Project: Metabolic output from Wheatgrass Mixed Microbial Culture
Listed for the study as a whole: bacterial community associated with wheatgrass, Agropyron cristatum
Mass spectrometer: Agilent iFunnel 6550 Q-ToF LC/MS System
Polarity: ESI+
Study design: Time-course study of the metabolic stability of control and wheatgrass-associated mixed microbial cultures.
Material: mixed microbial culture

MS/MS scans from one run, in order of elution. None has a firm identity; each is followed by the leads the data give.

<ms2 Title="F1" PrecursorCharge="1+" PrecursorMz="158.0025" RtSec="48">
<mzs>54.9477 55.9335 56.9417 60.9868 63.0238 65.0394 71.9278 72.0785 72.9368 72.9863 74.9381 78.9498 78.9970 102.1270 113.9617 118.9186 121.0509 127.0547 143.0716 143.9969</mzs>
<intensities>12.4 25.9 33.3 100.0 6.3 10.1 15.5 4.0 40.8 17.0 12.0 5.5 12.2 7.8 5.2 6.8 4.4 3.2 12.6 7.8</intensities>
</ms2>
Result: Likely inorganic or metal-containing ion. Estimated probability 0.80.

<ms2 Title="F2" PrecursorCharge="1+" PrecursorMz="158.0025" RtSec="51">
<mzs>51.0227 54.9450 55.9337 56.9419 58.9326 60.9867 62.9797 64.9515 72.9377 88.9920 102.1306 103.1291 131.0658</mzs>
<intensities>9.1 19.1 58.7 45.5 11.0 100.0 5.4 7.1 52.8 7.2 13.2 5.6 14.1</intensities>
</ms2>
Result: Likely inorganic or metal-containing ion. Estimated probability 0.80.

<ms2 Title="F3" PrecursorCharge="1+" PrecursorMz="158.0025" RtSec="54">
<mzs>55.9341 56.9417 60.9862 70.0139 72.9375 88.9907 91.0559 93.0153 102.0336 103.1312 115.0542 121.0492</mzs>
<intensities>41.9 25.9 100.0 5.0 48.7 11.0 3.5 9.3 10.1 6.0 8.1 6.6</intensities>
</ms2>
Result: Likely inorganic or metal-containing ion. Estimated probability 0.80.

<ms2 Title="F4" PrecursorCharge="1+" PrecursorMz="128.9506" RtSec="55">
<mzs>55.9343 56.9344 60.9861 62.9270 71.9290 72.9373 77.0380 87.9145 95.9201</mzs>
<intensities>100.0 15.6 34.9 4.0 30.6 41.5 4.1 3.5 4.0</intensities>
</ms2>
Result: Likely inorganic or metal-containing ion. Estimated probability 0.80.

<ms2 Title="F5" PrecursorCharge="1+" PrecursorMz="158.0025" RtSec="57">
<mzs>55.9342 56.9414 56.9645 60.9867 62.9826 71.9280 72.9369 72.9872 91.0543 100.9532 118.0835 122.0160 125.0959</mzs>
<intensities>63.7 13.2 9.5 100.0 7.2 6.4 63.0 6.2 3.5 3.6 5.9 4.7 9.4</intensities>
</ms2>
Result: Likely inorganic or metal-containing ion. Estimated probability 0.80.

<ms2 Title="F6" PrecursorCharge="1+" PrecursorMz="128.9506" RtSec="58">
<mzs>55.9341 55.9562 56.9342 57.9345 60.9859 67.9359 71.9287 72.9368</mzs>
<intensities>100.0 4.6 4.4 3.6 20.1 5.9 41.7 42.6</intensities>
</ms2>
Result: Likely inorganic or metal-containing ion. Estimated probability 0.80.

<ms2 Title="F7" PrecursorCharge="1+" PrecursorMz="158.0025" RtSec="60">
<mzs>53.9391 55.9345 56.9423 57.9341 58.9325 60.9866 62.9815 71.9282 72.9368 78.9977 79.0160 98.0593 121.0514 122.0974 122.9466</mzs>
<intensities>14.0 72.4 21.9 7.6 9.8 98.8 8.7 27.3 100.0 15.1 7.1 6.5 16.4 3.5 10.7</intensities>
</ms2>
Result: Likely inorganic or metal-containing ion. Estimated probability 0.80.

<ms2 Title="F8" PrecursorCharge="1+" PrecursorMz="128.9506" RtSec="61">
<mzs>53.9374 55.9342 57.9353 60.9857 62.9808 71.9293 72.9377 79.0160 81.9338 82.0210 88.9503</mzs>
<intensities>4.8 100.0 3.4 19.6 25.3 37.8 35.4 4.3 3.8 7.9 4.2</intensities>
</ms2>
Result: Likely inorganic or metal-containing ion. Estimated probability 0.80.
